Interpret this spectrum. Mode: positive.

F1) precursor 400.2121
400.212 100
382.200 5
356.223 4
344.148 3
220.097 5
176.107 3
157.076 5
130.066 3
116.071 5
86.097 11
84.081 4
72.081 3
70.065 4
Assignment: Neutral losses: H2O to 382.200, CO2 to 356.223. By mass alone: 157.076 C10H9N2+, 116.071 C5H10NO2+, 86.097 C5H12N+, 84.081 C5H10N+, 72.081 C4H10N+, 70.065 C4H8N+. Possible markers: 86.097 (leucine or isoleucine immonium), 84.081 (lysine or pipecolate immonium), 70.065 (proline immonium). RT 5.5 min.

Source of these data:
Sample origin: Melophlus (sponge)
Method: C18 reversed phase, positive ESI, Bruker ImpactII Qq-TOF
Setting: Guam
Material: frozen sponge tissue
Extract: dichloromethane-methanol (1:1)
Study: Mass spec data for marine sponges of disparate phylogeny
Accession: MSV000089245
